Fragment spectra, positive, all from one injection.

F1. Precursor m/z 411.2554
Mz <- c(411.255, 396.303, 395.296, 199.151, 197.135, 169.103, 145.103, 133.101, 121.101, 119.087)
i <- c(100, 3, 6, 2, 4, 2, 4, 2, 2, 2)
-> Tentative composition C24H36NaO4+. This scan alone may not settle the call. Confidence 0.74. It comes off at 8.0 min.
Peaks:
  411.255: precursor
  199.151: C15H19+
  197.135: C15H17+
  169.103: C13H13+
  145.103: C11H13+
  121.101: C9H13+
  119.087: C9H11+

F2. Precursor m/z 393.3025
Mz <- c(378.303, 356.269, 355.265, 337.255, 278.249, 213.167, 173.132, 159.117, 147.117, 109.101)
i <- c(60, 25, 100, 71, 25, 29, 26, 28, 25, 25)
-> Composition C24H41O4+; not identified further. Confidence 1.00. It comes off at 7.7 min.
Peaks:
  213.167: C16H21+
  173.132: C13H17+
  159.117: C12H15+
  147.117: C11H15+
  109.101: C8H13+

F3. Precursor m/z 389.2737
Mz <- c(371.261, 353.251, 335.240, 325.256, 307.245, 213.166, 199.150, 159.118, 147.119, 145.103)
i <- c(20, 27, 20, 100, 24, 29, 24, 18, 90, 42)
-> Tentatively 3,12-Diketocholanic acid, CC(CCC(=O)O)C1CCC2C3CCC4CC(=O)CCC4(C)C3CC(=O)C12C (C24H36O4, [M+H]+). Class: Steroids and steroid derivatives. Confidence 0.69. It comes off at 8.0 min.
Peaks:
  371.261: C24H35O3+
  353.251: C24H33O2+
  335.240: C24H31O+
  325.256: C23H33O+
  307.245: C23H31+
  213.166: C16H21+
  199.150: C15H19+
  159.118: C12H15+
  147.119: C11H15+
  145.103: C11H13+
Chance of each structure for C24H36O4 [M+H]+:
  3,12-Diketocholanic acid, CC(CCC(=O)O)C1CCC2C3CCC4CC(=O)CCC4(C)C3CC(=O)C12C, p=0.69
  7,12-Dioxo-5beta-cholan-24-oic acid, CC(CCC(=O)O)C1CCC2C3C(=O)CC4CCCCC4(C)C3CC(=O)C12C, p=0.03
  something else, p=0.28

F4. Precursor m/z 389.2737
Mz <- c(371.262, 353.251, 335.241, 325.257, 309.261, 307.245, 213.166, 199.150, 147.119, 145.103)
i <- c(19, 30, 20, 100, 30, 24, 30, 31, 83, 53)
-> Tentatively 3,12-Diketocholanic acid, CC(CCC(=O)O)C1CCC2C3CCC4CC(=O)CCC4(C)C3CC(=O)C12C (C24H36O4, [M+H]+). Class: Steroids and steroid derivatives. Confidence 0.69. It comes off at 7.9 min.
Peaks:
  371.262: C24H35O3+
  353.251: C24H33O2+
  335.241: C24H31O+
  325.257: C23H33O+
  309.261: C23H33+
  307.245: C23H31+
  213.166: C16H21+
  199.150: C15H19+
  147.119: C11H15+
  145.103: C11H13+
Chance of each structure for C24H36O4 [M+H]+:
  3,12-Diketocholanic acid, CC(CCC(=O)O)C1CCC2C3CCC4CC(=O)CCC4(C)C3CC(=O)C12C, p=0.69
  7,12-Dioxo-5beta-cholan-24-oic acid, CC(CCC(=O)O)C1CCC2C3C(=O)CC4CCCCC4(C)C3CC(=O)C12C, p=0.03
  something else, p=0.28

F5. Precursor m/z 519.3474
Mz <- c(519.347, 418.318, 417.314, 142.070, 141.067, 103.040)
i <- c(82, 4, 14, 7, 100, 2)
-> Tentative formulas, best first: C26H51N2O6S+, score 0.21. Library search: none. It comes off at 8.2 min.

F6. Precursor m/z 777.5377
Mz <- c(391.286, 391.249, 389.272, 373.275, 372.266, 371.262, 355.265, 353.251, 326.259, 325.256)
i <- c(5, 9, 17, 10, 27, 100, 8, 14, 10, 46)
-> Tentative composition C48H73O8+. This scan alone may not settle the call. Confidence 0.78. It comes off at 8.0 min.
Peaks:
  391.286: C24H39O4+
  391.249: C23H35O5+
  389.272: C24H37O4+
  373.275: C24H37O3+
  371.262: C24H35O3+
  355.265: C24H35O2+
  353.251: C24H33O2+
  325.256: C23H33O+

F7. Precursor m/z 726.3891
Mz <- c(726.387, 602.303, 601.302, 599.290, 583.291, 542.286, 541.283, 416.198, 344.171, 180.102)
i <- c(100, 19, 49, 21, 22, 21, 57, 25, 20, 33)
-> Tentative formulas, best first: C40H56NO11+, score 0.19. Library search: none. It comes off at 7.2 min.

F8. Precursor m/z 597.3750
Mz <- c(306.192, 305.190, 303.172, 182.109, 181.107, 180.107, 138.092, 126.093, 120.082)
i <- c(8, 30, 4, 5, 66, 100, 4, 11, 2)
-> Composition C33H49N4O6+; not identified further. Class: Tetrapyrroles and derivatives. Confidence 0.97. It comes off at 7.4 min.
Peaks:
  138.092: C8H12NO+
  126.093: C7H12NO+

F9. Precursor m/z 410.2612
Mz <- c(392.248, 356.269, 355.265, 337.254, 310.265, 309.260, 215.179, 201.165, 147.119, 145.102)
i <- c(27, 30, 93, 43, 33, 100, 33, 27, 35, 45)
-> Precursor loses H2O to 392.248. No confident formula. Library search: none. It comes off at 7.9 min.

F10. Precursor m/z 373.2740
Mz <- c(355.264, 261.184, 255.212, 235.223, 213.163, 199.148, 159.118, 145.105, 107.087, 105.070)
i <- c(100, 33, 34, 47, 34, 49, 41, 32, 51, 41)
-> [M+H-2H2O]+ of C24H40O5; probably cholic acid, CC(CCC(=O)O)C1CCC2C3C(O)CC4CC(O)CCC4(C)C3CC(O)C12C or a near isomer. Class: Steroids and steroid derivatives. Confidence 0.82. It comes off at 7.0 min.
Peaks:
  355.264: C24H35O2+
  261.184: C17H25O2+
  255.212: C19H27+
  213.163: C16H21+
  199.148: C15H19+
  159.118: C12H15+
  107.087: C8H11+
  105.070: C8H9+
Chance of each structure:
  cholic acid, CC(CCC(=O)O)C1CCC2C3C(O)CC4CC(O)CCC4(C)C3CC(O)C12C as [M+H-2H2O]+, p=0.20
  avicholic acid, CC(CCC(=O)O)C1C(O)CC2C3C(O)CC4CC(O)CCC4(C)C3CCC21C as [M+H-2H2O]+, p=0.11
  Cygnocholic acid, CC(CCC(=O)O)C1CC(O)C2C3C(O)CC4CC(O)CCC4(C)C3CCC12C as [M+H-2H2O]+, p=0.05
  3alpha,7beta-Dihydroxy-5beta-chol-22-en-24-oic Acid, CC(C=CC(=O)O)C1CCC2C3C(O)CC4CC(O)CCC4(C)C3CCC12C as [M+H-H2O]+, p=0.05
  CC(CCC(=O)O)C1CCC2C3C(O)CC4CC(O)CCC4(C)C3C(O)CC12C as [M+H-2H2O]+, p=0.04
  something else, p=0.55

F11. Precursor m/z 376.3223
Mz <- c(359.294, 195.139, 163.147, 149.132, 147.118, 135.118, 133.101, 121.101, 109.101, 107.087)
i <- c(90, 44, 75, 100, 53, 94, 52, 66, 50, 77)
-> Tentative composition C24H42NO2+. Confidence 0.70. It comes off at 7.2 min.
Peaks:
  359.294: C24H39O2+
  195.139: C12H19O2+
  149.132: C11H17+
  147.118: C11H15+
  135.118: C10H15+
  133.101: C10H13+
  121.101: C9H13+
  109.101: C8H13+
  107.087: C8H11+

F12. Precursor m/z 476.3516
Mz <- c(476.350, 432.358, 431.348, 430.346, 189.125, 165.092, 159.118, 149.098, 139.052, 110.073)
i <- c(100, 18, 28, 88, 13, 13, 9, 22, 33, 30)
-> Tentative composition C27H46N3O4+. Confidence 0.62. It comes off at 8.1 min.
Peaks:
  476.350: precursor
  432.358: C26H46N3O2+
  430.346: C26H44N3O2+
  189.125: C8H17N2O3+
  165.092: C10H13O2+
  159.118: C12H15+
  149.098: C10H13O+
  139.052: C6H7N2O2+
  110.073: C5H8N3+

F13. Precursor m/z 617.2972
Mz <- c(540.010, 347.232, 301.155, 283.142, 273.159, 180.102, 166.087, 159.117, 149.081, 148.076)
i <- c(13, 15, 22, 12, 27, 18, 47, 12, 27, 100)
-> Likely formula C34H40N4O7 ([M+H]+, ion C34H41N4O7+). Class: Tetrapyrroles and derivatives. This scan alone may not settle the call. Confidence 0.89. It comes off at 7.1 min.
Peaks:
  180.102: C10H14NO2+
  166.087: C9H12NO2+
  159.117: C12H15+
  148.076: C9H10NO+
Chance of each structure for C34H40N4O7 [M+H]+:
  CCC1=C(C)C(Cc2[nH]c(C3c4[nH]c(Cc5[nH]c(C=O)c(C)c5CC)c(C)c4C(=O)C3C(=O)O)c(CCC(=O)O)c2C)NC1=O (in silico), p=0.13
  something else, p=0.87

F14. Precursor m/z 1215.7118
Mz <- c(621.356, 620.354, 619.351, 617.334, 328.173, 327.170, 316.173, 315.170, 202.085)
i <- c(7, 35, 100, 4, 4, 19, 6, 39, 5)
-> Tentative composition C66H96N8NaO12+. Some main peaks are unassigned, so the spectrum may be mixed. It comes off at 7.5 min.

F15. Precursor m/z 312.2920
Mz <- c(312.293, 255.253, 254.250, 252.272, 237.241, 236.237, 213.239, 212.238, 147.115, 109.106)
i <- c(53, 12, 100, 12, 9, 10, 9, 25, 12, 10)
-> Tentative composition C19H38NO2+. Confidence 0.84. It comes off at 8.1 min.
Peaks:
  312.293: precursor
  254.250: C16H32NO+
  252.272: C17H34N+
  236.237: C16H30N+
  212.238: C14H30N+

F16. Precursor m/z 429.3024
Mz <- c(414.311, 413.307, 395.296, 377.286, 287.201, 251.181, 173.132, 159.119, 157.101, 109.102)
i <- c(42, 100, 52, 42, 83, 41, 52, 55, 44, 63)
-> Tentative composition C27H41O4+. Confidence 0.87. It comes off at 7.6 min.
Peaks:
  287.201: C19H27O2+
  251.181: C19H23+
  173.132: C13H17+
  159.119: C12H15+
  157.101: C12H13+
  109.102: C8H13+

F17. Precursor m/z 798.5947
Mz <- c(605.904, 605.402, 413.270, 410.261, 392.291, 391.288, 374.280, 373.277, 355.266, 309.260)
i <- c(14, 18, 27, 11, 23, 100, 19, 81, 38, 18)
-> Tentative composition C48H80NO8+. Another ion of the same compound would help confirm this. Confidence 0.70. It comes off at 7.8 min.
Peaks:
  605.402: C35H57O8+
  413.270: C26H37O4+
  391.288: C24H39O4+
  373.277: C24H37O3+
  355.266: C24H35O2+
  309.260: C23H33+

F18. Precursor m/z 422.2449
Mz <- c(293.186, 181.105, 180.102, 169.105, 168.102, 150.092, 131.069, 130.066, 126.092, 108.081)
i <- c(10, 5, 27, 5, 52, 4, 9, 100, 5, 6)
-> Likely formula C25H31N3O3 ([M+H]+, ion C25H32N3O3+). Confidence 0.89. It comes off at 7.0 min.
Peaks:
  293.186: C16H25N2O3+
  180.102: C10H14NO2+
  168.102: C9H14NO2+
  130.066: C9H8N+
  126.092: C7H12NO+
  108.081: C7H10N+

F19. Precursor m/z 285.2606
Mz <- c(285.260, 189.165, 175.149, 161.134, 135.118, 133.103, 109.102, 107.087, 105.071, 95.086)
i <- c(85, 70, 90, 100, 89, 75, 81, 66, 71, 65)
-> [M+H-2H2O]+ of C21H36O2; probably pregnanediol, CC(O)C1CCC2C3CCC4CC(O)CCC4(C)C3CCC12C or a near isomer. Confidence 0.71. It comes off at 8.3 min.
Peaks:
  285.260: precursor
  189.165: C14H21+
  175.149: C13H19+
  161.134: C12H17+
  135.118: C10H15+
  133.103: C10H13+
  109.102: C8H13+
  107.087: C8H11+
  105.071: C8H9+
  95.086: C7H11+
Chance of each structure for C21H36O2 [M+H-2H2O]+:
  pregnanediol, CC(O)C1CCC2C3CCC4CC(O)CCC4(C)C3CCC12C, p=0.39
  something else, p=0.61

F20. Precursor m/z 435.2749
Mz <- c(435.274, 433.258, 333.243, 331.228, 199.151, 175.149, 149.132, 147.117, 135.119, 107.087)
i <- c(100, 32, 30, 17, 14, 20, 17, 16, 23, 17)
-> Tentative composition C25H39O6+. Confidence 0.62. It comes off at 8.1 min.
Peaks:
  435.274: precursor
  333.243: C21H33O3+
  331.228: C21H31O3+
  199.151: C15H19+
  175.149: C13H19+
  149.132: C11H17+
  147.117: C11H15+
  135.119: C10H15+
  107.087: C8H11+

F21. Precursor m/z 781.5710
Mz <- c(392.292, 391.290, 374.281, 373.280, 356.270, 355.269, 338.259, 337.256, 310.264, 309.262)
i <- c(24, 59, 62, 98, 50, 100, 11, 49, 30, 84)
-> Composition C48H77O8+; not identified further. Class: Steroids and steroid derivatives. Confidence 1.00. It comes off at 7.8 min.
Peaks:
  391.290: C24H39O4+
  309.262: C23H33+

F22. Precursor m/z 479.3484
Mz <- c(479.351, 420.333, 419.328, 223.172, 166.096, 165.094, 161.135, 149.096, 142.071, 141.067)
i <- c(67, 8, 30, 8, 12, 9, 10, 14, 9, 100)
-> Tentative composition C30H48NaO3+. Another ion of the same compound would help confirm this. Confidence 0.74. It comes off at 8.3 min.
Peaks:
  479.351: precursor
  419.328: C28H44NaO+
  223.172: C14H23O2+

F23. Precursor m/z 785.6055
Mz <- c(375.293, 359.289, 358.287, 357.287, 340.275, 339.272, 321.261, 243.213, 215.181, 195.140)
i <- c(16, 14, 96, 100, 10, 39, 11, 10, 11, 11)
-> Composition C48H81O8+; not identified further. Class: Steroids and steroid derivatives. Confidence 1.00. It comes off at 8.3 min.
Peaks:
  375.293: C24H39O3+
  339.272: C24H35O+
  321.261: C24H33+
  243.213: C18H27+
  215.181: C16H23+
  195.140: C12H19O2+
Chance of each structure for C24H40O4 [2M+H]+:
  ChenoDeoxyCholic acid, CC(CCC(=O)O)C1CCC2C3C(O)CC4CC(O)CCC4(C)C3CCC12C, p=0.30
  Hyodeoxycholic acid, CC(CCC(=O)O)C1CCC2C3CC(O)C4CC(O)CCC4(C)C3CCC12C, p=0.06
  something else, p=0.64

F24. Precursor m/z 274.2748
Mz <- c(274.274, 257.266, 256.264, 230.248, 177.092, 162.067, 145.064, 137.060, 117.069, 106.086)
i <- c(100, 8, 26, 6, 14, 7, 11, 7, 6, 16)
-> Tentative composition C16H36NO2+. It comes off at 7.1 min.

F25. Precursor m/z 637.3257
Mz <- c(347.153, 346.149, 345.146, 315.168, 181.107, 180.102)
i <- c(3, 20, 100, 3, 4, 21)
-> Tentative composition C34H45N4O8+. Confidence 0.64. It comes off at 7.3 min.
Peaks:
  180.102: C10H14NO2+

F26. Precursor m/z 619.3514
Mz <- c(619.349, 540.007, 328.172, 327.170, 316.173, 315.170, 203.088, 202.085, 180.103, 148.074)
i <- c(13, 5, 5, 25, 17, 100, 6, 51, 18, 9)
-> [M+Na]+ of C33H48N4O6, probably Stercobilinogen, CCC1C(=O)NC(Cc2[nH]c(Cc3[nH]c(CC4NC(=O)C(C)C4CC)c(C)c3CCC(=O)O)c(CCC(=O)O)c2C)C1C. Confidence 0.75. It comes off at 7.5 min.
Peaks:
  619.349: precursor
  180.103: C10H14NO2+
Chance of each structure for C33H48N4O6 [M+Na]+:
  Stercobilinogen, CCC1C(=O)NC(Cc2[nH]c(Cc3[nH]c(CC4NC(=O)C(C)C4CC)c(C)c3CCC(=O)O)c(CCC(=O)O)c2C)C1C, p=0.75
  something else, p=0.25

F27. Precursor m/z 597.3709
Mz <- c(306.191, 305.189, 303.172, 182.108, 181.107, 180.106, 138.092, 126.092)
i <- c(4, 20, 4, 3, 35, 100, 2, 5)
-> Composition C33H49N4O6+; not identified further. It comes off at 7.4 min.

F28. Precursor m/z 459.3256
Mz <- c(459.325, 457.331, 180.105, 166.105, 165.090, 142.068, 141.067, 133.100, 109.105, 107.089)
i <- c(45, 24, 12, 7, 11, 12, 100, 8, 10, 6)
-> Tentative composition C27H43N2O4+. This scan alone may not settle the call. Confidence 0.78. It comes off at 8.2 min.
Peaks:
  459.325: precursor
  165.090: C10H13O2+
  141.067: C6H9N2O2+

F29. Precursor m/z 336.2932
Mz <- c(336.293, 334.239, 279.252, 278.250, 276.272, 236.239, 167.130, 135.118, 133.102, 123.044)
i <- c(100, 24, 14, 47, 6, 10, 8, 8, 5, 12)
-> Tentative composition C21H38NO2+. Confidence 0.53. It comes off at 7.9 min.
Peaks:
  336.293: precursor
  278.250: C18H32NO+
  276.272: C19H34N+
  236.239: C16H30N+
  135.118: C10H15+
  133.102: C10H13+
  123.044: C7H7O2+

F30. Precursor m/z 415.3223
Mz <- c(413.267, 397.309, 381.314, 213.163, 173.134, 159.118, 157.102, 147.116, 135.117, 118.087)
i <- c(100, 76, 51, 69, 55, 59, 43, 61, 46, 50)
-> Likely formula C27H46O5 ([M+H-2H2O]+, ion C27H43O3+). Class: Steroids and steroid derivatives. Confidence 0.70. It comes off at 7.4 min.
Peaks:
  397.309: C27H41O2+
  213.163: C16H21+
  173.134: C13H17+
  159.118: C12H15+
  157.102: C12H13+
  147.116: C11H15+
  135.117: C10H15+
Chance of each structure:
  CC(CCC(=O)OCCCO)C1CCC2C3CCC4CC(O)CCC4(C)C3CC(O)C12C as [M+H-2H2O]+, p=0.33
  C=CCOC(=O)CCC(C)C1CCC2C3CCC4CC(O)CCC4(C)C3CC(O)C12C as [M+H-H2O]+, p=0.10
  CC(CCC(=O)OCCCO)C1CCC2C3C(O)CC4CC(O)CCC4(C)C3CCC12C as [M+H-2H2O]+, p=0.09
  COCCOC(=O)CCC(C)C1CCC2C3CCC4CC(O)CCC4(C)C3CC(O)C12C as [M+H-2H2O]+, p=0.09
  CC(CCC(=O)OCCCO)C1CCC2C3C(O)CC4CCCCC4(C)C3CC(O)C12C as [M+H-2H2O]+, p=0.03
  something else, p=0.36

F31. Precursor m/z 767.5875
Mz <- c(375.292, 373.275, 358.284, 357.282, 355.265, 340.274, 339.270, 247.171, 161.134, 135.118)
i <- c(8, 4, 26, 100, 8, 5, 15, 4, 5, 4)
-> [M+H]+ of C48H78O7; a weak lead is CC(CCC(=O)OC1CCC2(C)C(CCC3C2CC(O)C2(C)C(C(C)CCC(=O)O)CCC32)C1)C1CCC2C3CCC4CC(O)CCC4(C)C3CC(O)C12C or something close to it. Class: Steroids and steroid derivatives. Confidence 0.52. It comes off at 7.8 min.
Peaks:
  375.292: C24H39O3+
  357.282: C24H37O2+
  355.265: C24H35O2+
  339.270: C24H35O+
  161.134: C12H17+
Chance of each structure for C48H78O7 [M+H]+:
  CC(CCC(=O)OC1CCC2(C)C(C1)CC(O)C1C2CCC2(C)C(C(C)CCC(=O)O)CCC12)C1CCC2C3C(O)CC4CC(O)CCC4(C)C3CCC12C, p=0.12
  CC(CCC(=O)OC1CCC2(C)C(CCC3C2CC(O)C2(C)C(C(C)CCC(=O)O)CCC32)C1)C1CCC2C3CCC4CC(O)CCC4(C)C3CC(O)C12C, p=0.08
  CC(CCC(=O)O)C1CCC2C3C(O)CC4CC(OC(=O)CCC(C)C5CCC6C7CCC8CC(O)CCC8(C)C7CC(O)C56C)CCC4(C)C3CCC12C, p=0.03
  CC(CCC(=O)OC1CCC2(C)C(C1)CC(O)C1C2CCC2(C)C(C(C)CCC(=O)O)CCC12)C1CCC2C3CC(O)C4CC(O)CCC4(C)C3CCC12C, p=0.03
  CC(CCC(=O)OC1CC2CC(O)CCC2(C)C2CCC3(C)C(C(C)CCC(=O)O)CCC3C12)C1CCC2C3C(O)CC4CC(O)CCC4(C)C3CCC12C, p=0.03
  something else, p=0.71

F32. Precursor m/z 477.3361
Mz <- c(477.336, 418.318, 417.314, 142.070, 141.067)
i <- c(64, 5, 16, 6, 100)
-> Tentative composition C27H45N2O5+. This scan alone may not settle the call. Confidence 0.80. It comes off at 7.7 min.
Peaks:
  477.336: precursor
  417.314: C25H41N2O3+
  141.067: C6H9N2O2+

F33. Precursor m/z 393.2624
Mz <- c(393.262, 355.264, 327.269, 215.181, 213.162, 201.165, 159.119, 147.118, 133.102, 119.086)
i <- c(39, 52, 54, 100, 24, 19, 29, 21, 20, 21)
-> Tentative composition C21H38NaO5+. Confidence 0.50. It comes off at 7.4 min.
Peaks:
  393.262: precursor
  215.181: C16H23+
  201.165: C15H21+
  159.119: C12H15+
  147.118: C11H15+
  133.102: C10H13+
  119.086: C9H11+

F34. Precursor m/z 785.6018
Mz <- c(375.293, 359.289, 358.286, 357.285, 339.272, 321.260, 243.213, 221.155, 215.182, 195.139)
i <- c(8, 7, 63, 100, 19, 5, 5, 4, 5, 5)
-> Composition C48H81O8+; not identified further. Some main peaks are unassigned, so the spectrum may be mixed. It comes off at 8.3 min.

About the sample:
Listed for the study as a whole: Homo sapiens, Rattus norvegicus
Instrument: maXis
Preparation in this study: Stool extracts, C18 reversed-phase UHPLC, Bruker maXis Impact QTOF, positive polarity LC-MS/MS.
Material: stool
Method: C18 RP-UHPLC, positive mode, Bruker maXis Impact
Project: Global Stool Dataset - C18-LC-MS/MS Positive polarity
Tags: Stool
Accession: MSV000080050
